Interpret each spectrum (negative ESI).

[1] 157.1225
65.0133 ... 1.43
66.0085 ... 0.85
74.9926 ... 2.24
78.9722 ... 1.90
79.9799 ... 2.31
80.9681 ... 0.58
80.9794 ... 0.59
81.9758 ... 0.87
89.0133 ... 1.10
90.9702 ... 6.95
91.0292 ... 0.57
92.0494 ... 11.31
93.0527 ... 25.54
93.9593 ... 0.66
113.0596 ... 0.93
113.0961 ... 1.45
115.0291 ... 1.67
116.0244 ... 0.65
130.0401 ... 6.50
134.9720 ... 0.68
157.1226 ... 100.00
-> Small ions: 113.0961 C7H13O-. No confident formula. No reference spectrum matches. Eluted at 1.8 min. Collision energy 35.

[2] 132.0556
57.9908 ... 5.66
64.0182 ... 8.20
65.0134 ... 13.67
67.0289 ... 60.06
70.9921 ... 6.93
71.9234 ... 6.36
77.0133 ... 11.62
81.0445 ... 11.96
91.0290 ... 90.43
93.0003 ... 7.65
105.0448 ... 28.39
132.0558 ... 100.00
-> Precursor loses HCN to 105.0448. Small ions: 105.0448 C6H5N2-, 91.0290 C5H3N2-, 64.0182 C4H2N-. No confident formula. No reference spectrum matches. Eluted at 1.8 min. Collision energy 35.

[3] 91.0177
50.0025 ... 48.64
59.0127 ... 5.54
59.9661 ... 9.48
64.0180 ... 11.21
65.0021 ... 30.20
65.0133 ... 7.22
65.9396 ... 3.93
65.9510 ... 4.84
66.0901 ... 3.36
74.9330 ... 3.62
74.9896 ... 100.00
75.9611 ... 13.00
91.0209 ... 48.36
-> No confident formula. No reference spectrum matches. The spectrum may be mixed. Eluted at 1.8 min. Collision energy 35.

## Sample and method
Mass spectrometer: Q Exactive
This injection: method: HILIC negative mode DDA; material: standard mix of compounds in water; run type: standard; chromatography: HILIC; SeQuant ZIC- pHILIC (150 x 2.1mm,5um); sample source: Standards
Project: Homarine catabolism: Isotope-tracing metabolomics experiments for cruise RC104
